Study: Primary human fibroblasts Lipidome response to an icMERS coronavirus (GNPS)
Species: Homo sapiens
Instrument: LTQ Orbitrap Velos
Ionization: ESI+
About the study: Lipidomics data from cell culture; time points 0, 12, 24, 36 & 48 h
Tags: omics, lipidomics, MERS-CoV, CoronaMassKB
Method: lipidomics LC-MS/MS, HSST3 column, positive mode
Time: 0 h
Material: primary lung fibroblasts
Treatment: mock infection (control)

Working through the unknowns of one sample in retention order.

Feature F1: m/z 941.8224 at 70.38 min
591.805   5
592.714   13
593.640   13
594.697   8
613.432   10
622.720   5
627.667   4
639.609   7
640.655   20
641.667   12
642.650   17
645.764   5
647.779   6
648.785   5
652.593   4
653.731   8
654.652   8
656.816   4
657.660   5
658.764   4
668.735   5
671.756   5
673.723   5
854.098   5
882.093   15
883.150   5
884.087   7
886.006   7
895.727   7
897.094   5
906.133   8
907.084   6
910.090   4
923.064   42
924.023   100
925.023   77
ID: Tentative composition C59H109N2O6+. This ion alone may not settle the call.

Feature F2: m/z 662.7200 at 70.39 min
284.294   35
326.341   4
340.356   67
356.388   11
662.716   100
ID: Tentative composition C45H92NO+. (p = 0.67).
Peaks:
  m/z 284.294 C18H38NO+
  m/z 326.341 C21H44NO+
  m/z 340.356 C22H46NO+
  m/z 356.388 C23H50NO+
  m/z 662.716 C45H92NO+ (precursor)
Possible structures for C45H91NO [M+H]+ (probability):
  CCCCCCCCCCCCCCCCCCCCCCCNC(=O)CCCCCCCCCCCCCCCCCCCCC (in silico): 0.17
  other: 0.83

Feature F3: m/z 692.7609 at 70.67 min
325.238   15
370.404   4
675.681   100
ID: Likely inorganic or metal-containing ion. A better scan would help confirm this. (p = 0.77)

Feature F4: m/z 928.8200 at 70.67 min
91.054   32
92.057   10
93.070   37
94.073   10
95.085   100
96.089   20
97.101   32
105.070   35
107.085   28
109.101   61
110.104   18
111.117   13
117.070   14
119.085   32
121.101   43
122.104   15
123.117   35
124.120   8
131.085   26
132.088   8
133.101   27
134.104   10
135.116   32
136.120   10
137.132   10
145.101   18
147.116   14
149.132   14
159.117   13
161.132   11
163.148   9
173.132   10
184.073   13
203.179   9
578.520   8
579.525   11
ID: Tentative composition C59H108NO6+.

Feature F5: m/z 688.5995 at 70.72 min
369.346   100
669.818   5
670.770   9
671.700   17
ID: Tentative composition C47H78NO2+. Some main peaks are unassigned, so the spectrum may be mixed.

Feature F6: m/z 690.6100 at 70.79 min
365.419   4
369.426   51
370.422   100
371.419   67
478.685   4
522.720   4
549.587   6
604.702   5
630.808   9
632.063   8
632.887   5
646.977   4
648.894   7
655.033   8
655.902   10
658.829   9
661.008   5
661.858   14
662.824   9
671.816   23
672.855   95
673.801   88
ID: Likely inorganic or metal-containing ion. (p = 0.65)

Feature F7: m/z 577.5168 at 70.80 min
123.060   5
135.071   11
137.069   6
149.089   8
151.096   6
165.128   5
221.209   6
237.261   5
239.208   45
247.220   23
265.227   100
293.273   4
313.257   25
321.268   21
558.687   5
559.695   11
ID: The ion is C37H69O4+. A better scan would help confirm this.

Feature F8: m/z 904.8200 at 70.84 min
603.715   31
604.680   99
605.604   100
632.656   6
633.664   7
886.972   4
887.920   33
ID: Tentative composition C57H108NO6+. The selected precursor is its M+2 isotope peak.
